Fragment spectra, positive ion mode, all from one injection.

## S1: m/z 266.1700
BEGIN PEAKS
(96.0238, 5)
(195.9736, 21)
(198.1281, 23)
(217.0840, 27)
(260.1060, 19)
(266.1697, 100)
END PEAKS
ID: Composition C13H25NNaO3+; not identified further. Another ion of the same compound would help confirm this. It comes off at 279 s.

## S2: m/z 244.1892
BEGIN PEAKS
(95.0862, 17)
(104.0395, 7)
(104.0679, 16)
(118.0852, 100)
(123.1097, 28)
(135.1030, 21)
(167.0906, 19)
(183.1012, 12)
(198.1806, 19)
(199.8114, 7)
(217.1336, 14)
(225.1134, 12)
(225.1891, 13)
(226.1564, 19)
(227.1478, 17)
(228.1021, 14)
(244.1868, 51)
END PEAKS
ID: Low-mass fragments fit 118.0852 C5H12NO2+, 95.0862 C7H11+. Formula candidates: C13H26NO3+ 0.46. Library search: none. It comes off at 280 s.

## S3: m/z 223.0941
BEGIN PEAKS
(148.8734, 12)
(149.0066, 12)
(150.0196, 8)
(177.0525, 100) <C10H9O3+ (C2H6O lost)>
(178.0551, 6)
(179.0516, 7)
(192.0043, 6)
END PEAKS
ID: Likely Diethyl phthalate, CCOC(=O)c1ccccc1C(=O)OCC (C12H14O4, [M+H]+). A better scan would help confirm this. It comes off at 281 s.
Ranked candidates for C12H14O4 [M+H]+: 0.88 Diethyl phthalate, CCOC(=O)c1ccccc1C(=O)OCC; 0.12 other

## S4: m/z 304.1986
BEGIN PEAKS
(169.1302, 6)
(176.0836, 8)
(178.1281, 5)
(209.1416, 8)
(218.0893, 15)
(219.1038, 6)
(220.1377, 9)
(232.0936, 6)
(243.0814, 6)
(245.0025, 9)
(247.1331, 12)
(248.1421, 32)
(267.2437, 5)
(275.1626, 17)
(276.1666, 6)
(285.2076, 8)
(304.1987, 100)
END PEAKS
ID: Ion formula probably C17H26N3O2+. A better scan would help confirm this. It comes off at 281 s.

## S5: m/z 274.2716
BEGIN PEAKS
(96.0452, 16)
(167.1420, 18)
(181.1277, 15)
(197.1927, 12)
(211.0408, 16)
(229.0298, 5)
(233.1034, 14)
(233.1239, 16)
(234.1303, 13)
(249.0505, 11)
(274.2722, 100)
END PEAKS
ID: Ion formula probably C16H36NO2+. A better scan would help confirm this. It comes off at 286 s.

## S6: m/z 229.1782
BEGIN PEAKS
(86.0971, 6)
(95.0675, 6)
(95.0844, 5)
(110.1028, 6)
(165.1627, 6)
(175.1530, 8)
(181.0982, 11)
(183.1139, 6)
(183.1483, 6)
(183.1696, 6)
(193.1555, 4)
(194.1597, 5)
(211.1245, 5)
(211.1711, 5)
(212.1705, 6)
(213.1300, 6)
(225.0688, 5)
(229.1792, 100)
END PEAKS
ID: Precursor loses CH2O2 + H2O to 165.1627. No confident formula. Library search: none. It comes off at 288 s.

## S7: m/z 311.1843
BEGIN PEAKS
(130.0508, 5)
(151.1465, 5) <C11H19+>
(182.0497, 5)
(191.1088, 9)
(193.0447, 5)
(208.1278, 5)
(209.1164, 65) <C12H17O3+>
(210.1278, 10)
(237.0549, 5)
(237.1103, 54) <C13H17O4+ (C4H10O lost)>
(238.1078, 13)
(255.0649, 5)
(255.0809, 6)
(255.1219, 47) <C13H19O5+ (C4H8 lost)>
(293.1766, 15) <C17H25O4+ (H2O lost)>
(296.1223, 4)
(309.2109, 5)
(311.1834, 100) <precursor>
END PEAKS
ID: Ion formula probably C17H27O5+. A better scan would help confirm this. It comes off at 292 s.

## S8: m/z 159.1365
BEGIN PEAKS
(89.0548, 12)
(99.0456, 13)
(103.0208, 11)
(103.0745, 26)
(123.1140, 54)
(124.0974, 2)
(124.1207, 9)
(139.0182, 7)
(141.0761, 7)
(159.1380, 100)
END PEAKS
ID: Composition C9H19O2+; not identified further. A better scan would help confirm this. It comes off at 297 s.

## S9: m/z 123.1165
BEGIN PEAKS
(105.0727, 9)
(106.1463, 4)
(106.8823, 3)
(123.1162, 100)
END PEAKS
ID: Composition C9H15+; not identified further. A better scan would help confirm this. It comes off at 297 s.

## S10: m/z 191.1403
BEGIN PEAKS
(107.0485, 11) <C7H7O+ (C6H12 lost)>
(135.0786, 37) <C9H11O+ (C4H8 lost)>
(136.0860, 8)
(149.0970, 7) <C10H13O+ (C3H6 lost)>
(191.1425, 100) <precursor>
END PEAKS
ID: Ion formula probably C13H19O+. A better scan would help confirm this. It comes off at 299 s.

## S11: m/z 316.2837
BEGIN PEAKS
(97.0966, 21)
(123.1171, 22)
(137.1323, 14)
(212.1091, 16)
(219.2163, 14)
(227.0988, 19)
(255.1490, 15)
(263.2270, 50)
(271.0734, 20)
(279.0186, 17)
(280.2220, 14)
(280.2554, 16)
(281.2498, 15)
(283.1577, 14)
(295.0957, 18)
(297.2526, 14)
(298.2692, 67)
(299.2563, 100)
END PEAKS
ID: Composition C18H38NO3+; not identified further. Much of the strong signal is not assigned to this ion. It comes off at 307 s.

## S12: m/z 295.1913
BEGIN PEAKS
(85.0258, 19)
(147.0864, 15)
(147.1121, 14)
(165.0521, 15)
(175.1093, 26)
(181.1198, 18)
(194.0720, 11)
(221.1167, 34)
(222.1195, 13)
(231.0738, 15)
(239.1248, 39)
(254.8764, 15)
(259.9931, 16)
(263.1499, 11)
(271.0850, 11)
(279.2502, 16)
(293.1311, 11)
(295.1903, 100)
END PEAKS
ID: Composition C17H27O4+; not identified further. A better scan would help confirm this. Much of the strong signal is not assigned to this ion. It comes off at 307 s.

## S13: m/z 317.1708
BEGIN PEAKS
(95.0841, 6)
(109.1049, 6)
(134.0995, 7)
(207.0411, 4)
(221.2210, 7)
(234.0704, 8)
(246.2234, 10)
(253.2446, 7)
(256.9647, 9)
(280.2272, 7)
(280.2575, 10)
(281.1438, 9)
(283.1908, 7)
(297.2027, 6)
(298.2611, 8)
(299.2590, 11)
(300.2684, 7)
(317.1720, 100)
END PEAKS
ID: Composition C17H26NaO4+; not identified further. Another ion of the same compound would help confirm this. It comes off at 308 s.

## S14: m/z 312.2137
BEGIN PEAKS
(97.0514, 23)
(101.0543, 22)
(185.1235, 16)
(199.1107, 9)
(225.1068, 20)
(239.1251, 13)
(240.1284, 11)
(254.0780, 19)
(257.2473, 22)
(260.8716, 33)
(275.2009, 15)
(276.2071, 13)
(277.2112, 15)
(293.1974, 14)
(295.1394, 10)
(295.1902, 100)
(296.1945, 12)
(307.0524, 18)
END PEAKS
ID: Ion formula probably C17H30NO4+. Another ion of the same compound would help confirm this. Much of the strong signal is not assigned to this ion. It comes off at 308 s.

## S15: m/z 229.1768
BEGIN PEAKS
(95.0800, 13)
(97.0995, 24) <C7H13+>
(133.1002, 13) <C10H13+ (C3H12O3 lost)>
(151.1102, 14) <C10H15O+ (C3H10O2 lost)>
(166.9741, 15)
(167.1245, 9)
(181.0894, 20)
(183.1465, 17)
(183.1692, 49)
(185.7984, 4)
(211.0997, 11)
(211.1673, 100) <C13H23O2+ (H2O lost)>
(224.0258, 17)
END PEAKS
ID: Ion C13H25O3+, likely [M+H]+ of C13H24O3; structure open. A better scan would help confirm this. It comes off at 317 s.

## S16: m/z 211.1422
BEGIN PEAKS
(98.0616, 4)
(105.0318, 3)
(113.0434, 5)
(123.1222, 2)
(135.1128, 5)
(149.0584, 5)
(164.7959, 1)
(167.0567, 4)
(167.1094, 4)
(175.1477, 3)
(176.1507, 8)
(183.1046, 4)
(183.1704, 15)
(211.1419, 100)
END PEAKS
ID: Ion formula probably C11H19N2O2+. A better scan would help confirm this. It comes off at 317 s.

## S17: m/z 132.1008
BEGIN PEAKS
(86.0682, 12)
(86.0967, 55) <C5H12N+ (CH2O2 lost)>
(132.1010, 100) <precursor>
END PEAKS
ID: Ion C6H14NO2+, likely [M+H]+ of C6H13NO2; structure open. A better scan would help confirm this. It comes off at 320 s.
Ranked candidates for C6H13NO2 [M+H]+: 0.27 Isoleucine, CCC(C)C(N)C(=O)O; 0.05 Leucine, CC(C)CC(N)C(=O)O; 0.68 other

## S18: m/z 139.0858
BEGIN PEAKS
(80.9468, 3)
(98.9850, 3)
(109.0760, 13) <C6H9N2+ (CH2O lost)>
(110.0766, 3)
(121.0605, 5)
(121.0764, 14) <C7H9N2+ (H2O lost)>
(122.0643, 4)
(139.0855, 100) <precursor>
END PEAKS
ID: Ion C7H11N2O+, likely [M+H]+ of C7H10N2O; structure open. A better scan would help confirm this. It comes off at 322 s.
Ranked candidates for C7H10N2O [M+H]+: 0.08 CCc1cncc(CO)n1 (in silico); 0.06 (5-cyclopropyl-1H-imidazol-2-yl)methanol, OCc1ncc(C2CC2)[nH]1; 0.05 3-(2-methyl-1H-imidazol-5-yl)prop-2-en-1-ol, Cc1ncc(C=CCO)[nH]1; 0.81 other

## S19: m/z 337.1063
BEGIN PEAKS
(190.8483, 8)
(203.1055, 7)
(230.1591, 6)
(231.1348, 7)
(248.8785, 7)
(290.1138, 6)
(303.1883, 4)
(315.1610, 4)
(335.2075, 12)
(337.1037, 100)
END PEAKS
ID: Ion formula probably C18H18NaO5+. Another ion of the same compound would help confirm this. It comes off at 325 s.

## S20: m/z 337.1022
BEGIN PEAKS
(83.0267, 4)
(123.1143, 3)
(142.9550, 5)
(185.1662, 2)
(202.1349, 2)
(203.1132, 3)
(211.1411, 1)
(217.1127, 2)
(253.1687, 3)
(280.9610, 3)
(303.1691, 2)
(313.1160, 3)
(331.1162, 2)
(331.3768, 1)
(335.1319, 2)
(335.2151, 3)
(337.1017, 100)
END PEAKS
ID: Ion formula probably C18H18NaO5+. Another ion of the same compound would help confirm this. It comes off at 326 s.

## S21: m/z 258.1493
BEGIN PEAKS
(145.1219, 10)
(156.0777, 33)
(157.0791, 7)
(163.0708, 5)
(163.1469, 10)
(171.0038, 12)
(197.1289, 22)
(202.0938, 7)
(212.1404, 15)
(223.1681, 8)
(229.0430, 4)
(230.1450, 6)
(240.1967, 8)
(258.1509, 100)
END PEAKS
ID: Ion formula probably C16H20NO2+. A better scan would help confirm this. It comes off at 326 s.

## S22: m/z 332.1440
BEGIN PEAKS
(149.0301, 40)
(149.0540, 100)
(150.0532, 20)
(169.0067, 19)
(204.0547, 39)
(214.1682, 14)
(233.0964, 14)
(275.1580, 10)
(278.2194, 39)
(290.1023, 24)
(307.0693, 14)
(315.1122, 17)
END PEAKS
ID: Ion formula probably C18H22NO5+. A better scan would help confirm this. Much of the strong signal is not assigned to this ion. It comes off at 326 s.

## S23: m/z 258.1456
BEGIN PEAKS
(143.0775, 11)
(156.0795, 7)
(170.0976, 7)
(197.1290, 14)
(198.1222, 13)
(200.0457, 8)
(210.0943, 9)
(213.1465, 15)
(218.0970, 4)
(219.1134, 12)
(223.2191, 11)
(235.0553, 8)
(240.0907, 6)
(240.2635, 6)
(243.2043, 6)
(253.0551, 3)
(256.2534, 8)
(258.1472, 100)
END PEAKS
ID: Ion formula probably C16H20NO2+. A better scan would help confirm this. It comes off at 327 s.

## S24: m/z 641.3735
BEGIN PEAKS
(85.0273, 15) <C4H5O2+>
(95.0876, 17)
(97.0993, 12) <C7H13+>
(115.1169, 14)
(147.0744, 14)
(163.0558, 25) <C13H7+>
(207.1970, 13)
(225.2190, 10) <C15H29O+>
(269.1131, 11)
(287.0685, 14) <C19H11O3+>
(299.2554, 36) <C18H35O3+>
(300.2501, 19)
(301.7010, 11)
(303.1118, 14)
(317.2376, 20)
(317.2664, 100) <C18H37O4+>
(318.2627, 21)
(517.2641, 12)
END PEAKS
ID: Ion C30H57O14+, likely [M+H]+ of C30H56O14; structure open. Likely class: Glycerolipids. A better scan would help confirm this. It comes off at 327 s.

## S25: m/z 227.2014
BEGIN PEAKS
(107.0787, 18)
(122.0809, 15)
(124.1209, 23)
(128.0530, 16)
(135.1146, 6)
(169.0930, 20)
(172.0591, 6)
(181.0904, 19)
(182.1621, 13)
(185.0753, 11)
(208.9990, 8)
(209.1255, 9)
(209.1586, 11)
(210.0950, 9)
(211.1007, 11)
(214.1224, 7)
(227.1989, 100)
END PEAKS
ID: Ion formula probably C14H27O2+. A better scan would help confirm this. Much of the strong signal is not assigned to this ion. It comes off at 329 s.

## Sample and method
Organism or sample type: Staphylococcus simulans
Mass spectrometer: maXis
Setting: healthy human skin isolate
Material: bacterial culture supernatant extract
Medium: Tryptic Soy Broth
Extract: methanol
Project: Staphylococcus healthy skin isolates
Repository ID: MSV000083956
